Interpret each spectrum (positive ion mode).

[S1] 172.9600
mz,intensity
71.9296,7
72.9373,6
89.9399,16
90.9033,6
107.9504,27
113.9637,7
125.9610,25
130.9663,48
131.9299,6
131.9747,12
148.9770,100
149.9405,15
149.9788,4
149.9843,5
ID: Reads as inorganic or metal-containing ion. Elutes at 0.7 min.

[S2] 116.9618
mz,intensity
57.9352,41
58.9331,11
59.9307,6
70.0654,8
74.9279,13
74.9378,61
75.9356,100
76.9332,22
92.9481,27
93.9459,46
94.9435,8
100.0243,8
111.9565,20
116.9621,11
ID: Reads as inorganic or metal-containing ion. Elutes at 0.3 min.

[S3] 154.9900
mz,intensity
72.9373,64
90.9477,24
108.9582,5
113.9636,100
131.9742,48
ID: Reads as inorganic or metal-containing ion. Elutes at 0.6 min.

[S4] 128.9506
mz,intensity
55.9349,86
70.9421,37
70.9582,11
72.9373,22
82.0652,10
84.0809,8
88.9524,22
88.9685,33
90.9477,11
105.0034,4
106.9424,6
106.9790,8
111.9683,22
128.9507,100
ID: Reads as inorganic or metal-containing ion. Elutes at 0.3 min.

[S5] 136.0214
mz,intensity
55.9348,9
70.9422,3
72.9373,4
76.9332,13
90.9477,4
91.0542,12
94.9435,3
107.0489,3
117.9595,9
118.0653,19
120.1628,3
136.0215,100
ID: Unknown. Elutes at 0.6 min.

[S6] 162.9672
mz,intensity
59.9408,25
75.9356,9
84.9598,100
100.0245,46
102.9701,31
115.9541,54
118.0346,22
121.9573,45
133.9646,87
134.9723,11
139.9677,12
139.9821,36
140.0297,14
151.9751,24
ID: Reads as inorganic or metal-containing ion. Elutes at 0.3 min.

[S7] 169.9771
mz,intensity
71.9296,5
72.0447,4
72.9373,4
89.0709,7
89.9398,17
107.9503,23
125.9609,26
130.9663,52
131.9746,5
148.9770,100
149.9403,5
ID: Reads as inorganic or metal-containing ion. Elutes at 0.7 min.

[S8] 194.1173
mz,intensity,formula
58.0656,18,C3H8N+
71.9520,5,
107.0489,3,C7H7O+ loss of C4H9NO
111.9682,7,
129.9784,3,
135.0439,62,C8H7O2+ loss of C3H9N
194.1174,100,precursor
ID: [M]+ of C11H16NO2; a weak lead is (4-carboxyphenyl)methyl-trimethylazanium, C[N+](C)(C)Cc1ccc(C(=O)O)cc1 or something close to it. Elutes at 0.5 min.
Candidates for C11H16NO2 [M]+, with the chance of each: (4-carboxyphenyl)methyl-trimethylazanium, C[N+](C)(C)Cc1ccc(C(=O)O)cc1 (35%); (3-carboxyphenyl)methyl-trimethylazanium, C[N+](C)(C)Cc1cccc(C(=O)O)c1 (6%); something else (59%)

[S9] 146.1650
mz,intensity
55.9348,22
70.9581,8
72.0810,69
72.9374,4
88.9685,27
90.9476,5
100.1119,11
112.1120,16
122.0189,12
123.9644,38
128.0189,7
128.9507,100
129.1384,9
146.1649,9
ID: The ion is C7H20N3+. Some main peaks are unassigned, so the spectrum may be mixed. Elutes at 0.4 min.

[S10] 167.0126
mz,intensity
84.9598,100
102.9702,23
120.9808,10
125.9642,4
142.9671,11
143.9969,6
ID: Reads as inorganic or metal-containing ion. Elutes at 1.1 min.

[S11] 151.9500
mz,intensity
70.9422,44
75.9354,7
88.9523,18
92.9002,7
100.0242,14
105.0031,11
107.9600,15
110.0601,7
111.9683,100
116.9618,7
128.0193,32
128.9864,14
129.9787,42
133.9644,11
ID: Reads as inorganic or metal-containing ion. Elutes at 0.3 min.

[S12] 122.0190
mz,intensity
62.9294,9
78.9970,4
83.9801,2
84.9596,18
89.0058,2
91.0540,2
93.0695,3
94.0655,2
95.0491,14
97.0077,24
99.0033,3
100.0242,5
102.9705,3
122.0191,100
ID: Likely magnesium adduct ion: MgC3H7O2Na+. This scan alone may not settle the call. Elutes at 1.1 min.

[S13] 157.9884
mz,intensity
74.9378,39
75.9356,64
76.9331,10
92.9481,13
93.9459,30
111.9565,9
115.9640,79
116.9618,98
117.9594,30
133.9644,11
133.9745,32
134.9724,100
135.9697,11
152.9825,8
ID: Reads as inorganic or metal-containing ion. Elutes at 0.3 min.

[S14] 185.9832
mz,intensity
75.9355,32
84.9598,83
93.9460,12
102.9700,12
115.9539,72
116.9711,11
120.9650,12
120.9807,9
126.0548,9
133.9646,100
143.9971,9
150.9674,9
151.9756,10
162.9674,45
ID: Reads as inorganic or metal-containing ion. Elutes at 0.3 min.

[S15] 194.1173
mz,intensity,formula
58.0656,19,C3H8N+
71.9521,4,
107.0490,3,C7H7O+ loss of C4H9NO
111.9683,5,
135.0439,68,C8H7O2+ loss of C3H9N
194.1174,100,precursor
ID: [M]+ of C11H16NO2; a weak lead is (4-carboxyphenyl)methyl-trimethylazanium, C[N+](C)(C)Cc1ccc(C(=O)O)cc1 or something close to it. Elutes at 1.1 min.
Candidates for C11H16NO2 [M]+, with the chance of each: (4-carboxyphenyl)methyl-trimethylazanium, C[N+](C)(C)Cc1ccc(C(=O)O)cc1 (35%); (3-carboxyphenyl)methyl-trimethylazanium, C[N+](C)(C)Cc1cccc(C(=O)O)c1 (6%); something else (59%)

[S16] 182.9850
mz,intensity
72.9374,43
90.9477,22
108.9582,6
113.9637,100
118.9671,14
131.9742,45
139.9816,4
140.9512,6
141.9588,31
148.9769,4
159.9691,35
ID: Reads as inorganic or metal-containing ion. Elutes at 1.0 min.

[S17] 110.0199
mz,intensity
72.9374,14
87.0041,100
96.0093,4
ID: Likely magnesium adduct ion: MgC2H4N3O+. This scan alone may not settle the call. Elutes at 0.6 min.

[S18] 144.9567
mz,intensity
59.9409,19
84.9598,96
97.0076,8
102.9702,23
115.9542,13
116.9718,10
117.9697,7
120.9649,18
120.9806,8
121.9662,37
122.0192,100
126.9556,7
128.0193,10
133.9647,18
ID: Reads as inorganic or metal-containing ion. Elutes at 0.3 min.

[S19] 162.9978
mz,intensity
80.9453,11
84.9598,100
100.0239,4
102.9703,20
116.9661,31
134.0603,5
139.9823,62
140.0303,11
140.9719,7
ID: Reads as inorganic or metal-containing ion. Elutes at 0.6 min.

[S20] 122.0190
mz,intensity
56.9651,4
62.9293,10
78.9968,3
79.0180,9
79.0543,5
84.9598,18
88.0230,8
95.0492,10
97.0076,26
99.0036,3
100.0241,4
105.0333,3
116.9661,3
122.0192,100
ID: Not annotated. Elutes at 0.5 min.

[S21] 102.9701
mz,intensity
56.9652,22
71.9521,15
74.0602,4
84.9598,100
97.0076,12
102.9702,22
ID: Reads as inorganic or metal-containing ion. Elutes at 0.6 min.

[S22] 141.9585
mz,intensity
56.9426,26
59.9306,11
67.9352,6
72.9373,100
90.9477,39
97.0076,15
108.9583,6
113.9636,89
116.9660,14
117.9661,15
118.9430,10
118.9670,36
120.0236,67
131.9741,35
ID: Reads as inorganic or metal-containing ion. Elutes at 0.7 min.

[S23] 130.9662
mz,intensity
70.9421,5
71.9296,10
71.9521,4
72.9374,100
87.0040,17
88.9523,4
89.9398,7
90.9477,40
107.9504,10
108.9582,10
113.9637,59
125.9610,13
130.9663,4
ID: Reads as inorganic or metal-containing ion. Elutes at 0.8 min.

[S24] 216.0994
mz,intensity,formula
140.0675,5,C5H11NNaO2+ loss of C6H4
149.8254,5,
151.9378,11,
157.0260,100,C8H6NaO2+ loss of C3H9N
216.0994,10,precursor
ID: Ion C11H15NNaO2+, likely [M+Na]+ of C11H15NO2; structure open. Elutes at 0.9 min.

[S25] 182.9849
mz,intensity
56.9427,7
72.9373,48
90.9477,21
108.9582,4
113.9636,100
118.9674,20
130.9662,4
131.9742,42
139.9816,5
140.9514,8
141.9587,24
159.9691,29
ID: Reads as inorganic or metal-containing ion. Elutes at 0.5 min.

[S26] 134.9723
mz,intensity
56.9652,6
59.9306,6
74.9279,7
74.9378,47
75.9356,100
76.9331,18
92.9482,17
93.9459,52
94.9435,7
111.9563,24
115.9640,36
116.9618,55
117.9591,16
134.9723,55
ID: Reads as inorganic or metal-containing ion. Elutes at 0.3 min.

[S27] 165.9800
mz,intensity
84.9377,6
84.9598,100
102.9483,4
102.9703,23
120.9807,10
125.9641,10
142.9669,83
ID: Reads as inorganic or metal-containing ion. Elutes at 0.3 min.

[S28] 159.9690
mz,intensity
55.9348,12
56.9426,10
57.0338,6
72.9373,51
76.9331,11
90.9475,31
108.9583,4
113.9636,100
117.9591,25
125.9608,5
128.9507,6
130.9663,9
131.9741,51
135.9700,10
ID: Reads as inorganic or metal-containing ion. Elutes at 0.9 min.

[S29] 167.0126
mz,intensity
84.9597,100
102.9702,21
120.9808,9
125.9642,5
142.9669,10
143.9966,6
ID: Reads as inorganic or metal-containing ion. Elutes at 0.6 min.

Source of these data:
Mass spectrometer: Q Exactive
Run details: run type: blank
Study: Fecal characterization test dataset
MassIVE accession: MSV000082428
